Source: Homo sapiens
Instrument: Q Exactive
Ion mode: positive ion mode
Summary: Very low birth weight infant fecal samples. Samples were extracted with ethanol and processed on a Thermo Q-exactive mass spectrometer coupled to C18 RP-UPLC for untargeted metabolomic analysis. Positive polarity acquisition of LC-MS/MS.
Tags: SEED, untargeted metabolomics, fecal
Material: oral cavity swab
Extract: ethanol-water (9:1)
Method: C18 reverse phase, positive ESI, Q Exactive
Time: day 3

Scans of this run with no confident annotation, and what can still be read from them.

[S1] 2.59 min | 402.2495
99.044 100 C5H7O2+
349.201 67 C20H29O5+ loss of 2 H2O + NH3
125.096 57
167.070 51 C9H11O3+
165.091 49 C10H13O2+
183.102 48 C10H15O3+
123.080 47
109.065 46 C7H9O+
330.109 46
95.086 45 C7H11+
93.070 44 C7H9+
107.086 39 C8H11+
95.049 35 C6H7O+
111.080 34 C7H11O+
Annotation: Ion C20H36NO7+, likely [M+NH4]+ of C20H32O7; structure open. (p = 0.86)

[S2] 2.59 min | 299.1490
99.044 100 C5H7O2+
265.143 47
107.049 46 C7H7O+
71.049 34 C4H7O+
125.096 31
121.101 27
111.044 26 C6H7O2+
137.096 26 C9H13O+
111.080 24 C7H11O+
123.080 23
109.065 22 C7H9O+
95.086 22 C7H11+
107.086 19 C8H11+
263.164 19
Annotation: Ion C15H23O6+, likely [M+H]+ of C15H22O6; structure open. (p = 0.72)

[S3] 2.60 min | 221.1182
221.118 100 C13H17O3+ precursor
161.096 78 C11H13O+ loss of C2H4O2
175.028 64
204.175 37
133.101 36
95.086 28 C7H11+
175.112 28 C12H15O+ loss of CH2O2
135.117 28 C10H15+ loss of C3H2O3
119.086 26 C9H11+
107.086 26 C8H11+
135.080 26
93.070 22 C7H9+
147.117 21 C11H15+ loss of C2H2O3
203.108 21 C13H15O2+ loss of H2O
Annotation: Ion formula probably C13H17O3+. (p = 0.88).
Chance of each structure for C13H16O3 [M+H]+: CC(=O)C=CC12OC1(C)C=CC(=O)C2(C)C: 15%; none of these: 85%

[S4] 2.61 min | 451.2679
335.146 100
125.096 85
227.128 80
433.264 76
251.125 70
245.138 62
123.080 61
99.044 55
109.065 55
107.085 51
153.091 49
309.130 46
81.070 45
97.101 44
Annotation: Low-mass fragments fit 107.085 C8H11+, 97.101 C7H13+, 81.070 C6H9+. Ranked ion formulas (unconfirmed): C25H39O7+ 0.39. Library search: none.

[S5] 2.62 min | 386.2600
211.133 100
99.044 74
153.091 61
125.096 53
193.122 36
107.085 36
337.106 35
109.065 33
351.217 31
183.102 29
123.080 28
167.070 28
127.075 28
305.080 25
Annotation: Low-mass fragments fit 107.085 C8H11+. Formula: undetermined. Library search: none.

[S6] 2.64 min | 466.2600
245.138 100 C12H21O5+
287.148 92 C14H23O6+
125.096 85
189.112 80 C9H17O4+
227.128 78 C12H19O4+
151.075 51 C9H11O2+
413.217 50 C21H33O8+ loss of 2 H2O + NH3
123.080 48
97.101 48 C7H13+
81.070 25 C6H9+
246.142 22
431.229 22 C21H35O9+ loss of H2O + NH3
171.102 20 C9H15O3+
107.086 20 C8H11+
Annotation: Ion formula probably C21H40NO10+.

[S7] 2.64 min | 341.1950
99.044 100 C5H7O2+
101.060 84 C5H9O2+
109.065 59 C7H9O+
123.080 55
125.096 55
153.091 52 C9H13O2+
107.086 51 C8H11+
93.070 48 C7H9+
95.086 48 C7H11+
135.080 44
155.107 43 C9H15O2+
95.049 43 C6H7O+
127.112 43 C8H15O+
111.080 42 C7H11O+
Annotation: Composition C18H29O6+; not identified further. This scan alone may not settle the call. (p = 0.94)

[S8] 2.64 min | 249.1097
249.110 100 C12H18NaO4+ precursor
121.101 7
109.065 5 C7H9O+
161.095 4
99.044 4 C5H7O2+
152.079 4
231.138 4
123.080 3
107.086 3 C8H11+
95.086 3 C7H11+
119.086 3 C9H11+
93.070 3 C7H9+
151.075 3 C9H11O2+ loss of C3H7NaO2
135.080 3
Annotation: Ion C12H18NaO4+, likely [M+Na]+ of C12H18O4; structure open. (p = 0.89)

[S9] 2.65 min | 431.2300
125.096 100
123.080 83
97.101 67 C7H13+
189.112 63 C9H17O4+
151.075 54 C9H11O2+
95.085 41 C7H11+
81.070 40 C6H9+
287.148 37 C14H23O6+
209.117 37 C12H17O3+
227.128 35 C12H19O4+
99.044 34 C5H7O2+
107.085 33 C8H11+
127.075 31 C7H11O2+
83.086 23 C6H11+
Annotation: Ion formula probably C21H35O9+.

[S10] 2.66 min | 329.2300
123.080 100
127.112 76 C8H15O+
155.107 68 C9H15O2+
189.127 61
209.117 58
295.189 53 C17H27O4+ loss of CH6O
141.091 53 C8H13O2+
125.096 51
95.085 51 C7H11+
275.200 46 C18H27O2+ loss of 3 H2O
211.169 42 C13H23O2+
107.085 42 C8H11+
71.049 40 C4H7O+
99.044 37 C5H7O2+
Annotation: Ion C18H33O5+, likely [M+H]+ of C18H32O5; structure open. (p = 0.84)

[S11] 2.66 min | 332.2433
149.060 100 C9H9O2+
279.195 63 C17H27O3+ loss of 2 H2O + NH3
109.065 47 C7H9O+
261.185 26 C17H25O2+ loss of H9NO3
155.107 25 C9H15O2+
107.085 23 C8H11+
111.080 22 C7H11O+
125.096 22
95.086 22 C7H11+
81.070 21 C6H9+
127.112 21 C8H15O+
175.112 21 C12H15O+
297.205 20 C17H29O4+ loss of H2O + NH3
211.169 20 C13H23O2+
Annotation: Ion C17H34NO5+, likely [M+NH4]+ of C17H30O5; structure open. (p = 0.79)

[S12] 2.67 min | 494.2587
227.128 100 C12H19O4+
125.096 82
107.085 49 C8H11+
271.117 45 C13H19O6+
123.080 43
151.075 39 C9H11O2+
99.044 39 C5H7O2+
179.071 38 C10H11O3+
245.137 38 C12H21O5+
189.113 35 C9H17O4+
149.096 30
93.070 30 C7H9+
109.065 30 C7H9O+
441.210 29 C22H33O9+ loss of 2 H2O + NH3
Annotation: Ion C22H40NO11+, likely [M+NH4]+ of C22H36O11; structure open. (p = 0.77)

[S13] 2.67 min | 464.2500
139.075 100 C8H11O2+
227.128 95 C12H19O4+
167.070 63 C9H11O3+
245.138 58 C12H21O5+
125.096 37
189.112 31 C9H17O4+
429.210 30 C21H33O9+ loss of H2O + NH3
411.200 25 C21H31O8+ loss of 2 H2O + NH3
241.107 22 C12H17O5+
97.101 20 C7H13+
111.080 15 C7H11O+
93.070 14 C7H9+
228.131 13
259.117 12 C12H19O6+
Annotation: Ion formula probably C21H38NO10+.

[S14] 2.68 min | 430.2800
139.075 100 C8H11O2+
125.096 80
97.101 57 C7H13+
167.070 43 C9H11O3+
189.112 42 C9H17O4+
227.128 39 C12H19O4+
93.070 34 C7H9+
95.086 31 C7H11+
107.086 29 C8H11+
111.080 26 C7H11O+
83.086 25 C6H11+
99.044 24 C5H7O2+
123.080 23
121.065 22 C8H9O+
Annotation: Ion C22H40NO7+, likely [M+NH4]+ of C22H36O7; structure open. (p = 0.87)

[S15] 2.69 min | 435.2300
435.230 100 C26H36KO3+ precursor
213.112 31
123.080 21
231.122 17
83.086 14 C6H11+
175.097 14
399.199 14
111.080 11 C7H11O+
167.070 11 C9H11O3+
95.086 10 C7H11+
125.096 10
243.122 9
81.070 9 C6H9+
157.086 8 C8H13O3+
Annotation: Composition C26H36KO3+; not identified further. Another ion of the same compound would help confirm this. (p = 0.92)

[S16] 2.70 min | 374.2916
311.221 100 C18H31O4+ loss of C2H9NO
211.169 96 C13H23O2+
293.210 71 C18H29O3+ loss of C2H11NO2
125.096 62
193.159 60 C13H21O+
155.107 50 C9H15O2+
127.112 50 C8H15O+
107.085 46 C8H11+
99.044 44 C5H7O2+
123.080 34
169.122 34 C10H17O2+
275.200 33 C18H27O2+ loss of C2H13NO3
109.101 30 C8H13+
71.049 28 C4H7O+
Annotation: Ion C20H40NO5+, likely [M+NH4]+ of C20H36O5; structure open. This scan alone may not settle the call. (p = 0.81)

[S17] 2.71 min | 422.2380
213.112 100 C11H17O4+
387.201 61 C19H31O8+ loss of H2O + NH3
227.128 47 C12H19O4+
83.086 45 C6H11+
231.123 44 C11H19O5+
245.138 41 C12H21O5+
175.096 41 C8H15O4+
217.107 37 C10H17O5+
111.080 28 C7H11O+
143.070 27 C7H11O3+
157.086 24 C8H13O3+
125.096 23
189.112 21 C9H17O4+
97.101 15 C7H13+
Annotation: Ion formula probably C19H36NO9+.

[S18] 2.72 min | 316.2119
281.174 100 C16H25O4+ loss of H2O + NH3
149.060 96 C9H9O2+
127.112 78 C8H15O+
155.107 62 C9H15O2+
263.164 49 C16H23O3+ loss of 2 H2O + NH3
195.102 45
245.153 39 C16H21O2+ loss of H9NO3
99.044 38 C5H7O2+
177.091 31
71.049 25 C4H7O+
74.060 23
282.178 20
105.033 19 C7H5O+
200.092 15 C9H14NO4+
Annotation: Ion formula probably C16H30NO5+. (p = 0.78)

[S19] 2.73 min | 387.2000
143.070 100 C7H11O3+
83.086 87 C6H11+
125.096 79
97.101 64 C7H13+
69.070 58 C5H9+
387.202 49 C19H31O8+ precursor
189.112 44 C9H17O4+
111.080 39 C7H11O+
175.097 38 C8H15O4+
227.128 35 C12H19O4+
97.065 31 C6H9O+
125.060 26 C7H9O2+
213.112 25 C11H17O4+
55.055 24 C4H7+
Annotation: Ion C19H31O8+, likely [M+H]+ of C19H30O8; structure open. (p = 0.79)

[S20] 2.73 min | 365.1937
365.193 100 C20H29O6+ precursor
259.132 56 C16H19O3+
99.044 16 C5H7O2+
195.100 12
109.065 12 C7H9O+
123.080 11
347.185 11 C20H27O5+ loss of H2O
95.049 11 C6H7O+
107.086 10 C8H11+
95.086 10 C7H11+
260.136 10
151.075 10 C9H11O2+
125.096 10
165.091 10 C10H13O2+
Annotation: Composition C20H29O6+; not identified further. This scan alone may not settle the call. (p = 0.96)

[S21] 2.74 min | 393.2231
393.225 100 C20H34NaO6+ precursor
125.096 49
83.086 41 C6H11+
99.044 27 C5H7O2+
59.050 27 C3H7O+
107.086 26 C8H11+
111.080 25 C7H11O+
95.085 23 C7H11+
109.065 22 C7H9O+
123.080 22
97.101 22 C7H13+
175.096 20 C8H15O4+
81.070 19 C6H9+
93.070 19 C7H9+
Annotation: Ion formula probably C20H34NaO6+. This scan alone may not settle the call. (p = 0.88)

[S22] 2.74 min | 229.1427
109.101 100 C8H13+
229.143 94 C12H21O4+ precursor
147.117 84 C11H15+ loss of CH6O4
67.055 61 C5H7+
81.070 45 C6H9+
165.127 42 C11H17O+ loss of CH2O2 + H2O
119.085 30 C9H11+
95.086 27 C7H11+
123.117 27 C9H15+
86.060 26
110.105 25
99.044 23 C5H7O2+
109.065 23 C7H9O+
107.085 22 C8H11+
Annotation: Tentatively the lipid FA 12:2;O2 (C12H20O4, [M+H]+). (p = 0.67)

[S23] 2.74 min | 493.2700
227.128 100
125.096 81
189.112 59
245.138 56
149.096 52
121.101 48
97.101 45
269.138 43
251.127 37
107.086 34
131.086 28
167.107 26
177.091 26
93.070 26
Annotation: Low-mass fragments fit 131.086 C10H11+, 107.086 C8H11+, 97.101 C7H13+, 93.070 C7H9+. Ranked ion formulas (unconfirmed): C29H37N2O5+ 0.37. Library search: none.

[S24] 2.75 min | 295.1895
209.117 100 C12H17O3+ loss of C5H10O
125.060 27 C7H9O2+
127.112 23 C8H15O+
191.107 16 C12H15O2+
163.112 15 C11H15O+
210.121 14
95.085 12 C7H11+
121.101 12
181.122 12 C11H17O2+
71.049 10 C4H7O+
155.107 10 C9H15O2+
295.189 8 C17H27O4+ precursor
277.179 7 C17H25O3+ loss of H2O
69.034 7 C4H5O+
Annotation: Ion C17H27O4+, likely [M+H]+ of C17H26O4; structure open. (p = 0.87)

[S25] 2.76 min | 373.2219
83.086 100 C6H11+
125.096 59
97.101 50 C7H13+
55.055 41 C4H7+
111.080 41 C7H11O+
175.097 34 C8H15O4+
373.223 25 C19H33O7+ precursor
107.085 21 C8H11+
189.112 20 C9H17O4+
245.138 18 C12H21O5+
69.070 17 C5H9+
129.091 17 C7H13O2+
157.086 16 C8H13O3+
79.054 15 C6H7+
Annotation: Ion formula probably C19H33O7+. (p = 0.88)

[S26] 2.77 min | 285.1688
97.065 100 C6H9O+
95.085 80 C7H11+
125.096 79
107.085 79 C8H11+
99.044 79 C5H7O2+
71.049 76 C4H7O+
81.070 69 C6H9+
267.159 68 C15H23O4+ loss of H2O
93.070 62 C7H9+
163.112 56 C11H15O+
165.127 55 C11H17O+
249.148 51 C15H21O3+ loss of 2 H2O
207.138 51 C13H19O2+ loss of C2H6O3
123.080 50
Annotation: Ion C15H25O5+, likely [M+H]+ of C15H24O5; structure open. (p = 0.78).
Chance of each structure for C15H24O5 [M+H]+: Dihydroartemisinin, CC1CCC2C(C)C(O)OC3OC4(C)CCC1C32OO4: 11%; CC1CCC2C(C)C(O)OC3OCC4(C)CC1C32OO4: 6%; none of these: 83%

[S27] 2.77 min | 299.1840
109.101 100 C8H13+
127.112 94 C8H15O+
263.164 81 C16H23O3+ loss of 2 H2O
111.080 73 C7H11O+
99.044 72 C5H7O2+
85.065 71 C5H9O+
81.070 67 C6H9+
221.118 67 C13H17O3+ loss of C3H10O2
71.049 66 C4H7O+
221.153 63 C14H21O2+ loss of C2H6O3
125.096 59
109.065 57 C7H9O+
155.107 56 C9H15O2+
93.070 55 C7H9+
Annotation: Ion formula probably C16H27O5+. (p = 0.86)

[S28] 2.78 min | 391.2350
83.086 100 C6H11+
125.096 74
245.138 65 C12H21O5+
373.223 61 C19H33O7+ loss of H2O
97.101 53 C7H13+
111.080 52 C7H11O+
189.112 49 C9H17O4+
175.097 40 C8H15O4+
55.055 33 C4H7+
227.128 33 C12H19O4+
129.091 32 C7H13O2+
231.122 22 C11H19O5+
107.086 22 C8H11+
213.112 21 C11H17O4+
Annotation: Ion formula probably C19H35O8+.

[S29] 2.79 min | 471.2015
309.148 100 C20H21O3+
137.060 23 C8H9O2+
310.151 22
133.065 19 C9H9O+
125.096 17
107.049 16 C7H7O+
162.068 15
161.060 15 C10H9O2+
235.076 12 C16H11O2+
107.086 12 C8H11+
127.075 11 C7H11O2+
109.065 11 C7H9O+
99.044 11 C5H7O2+
153.091 10 C9H13O2+
Annotation: Ion formula probably C26H31O8+. (p = 0.75)
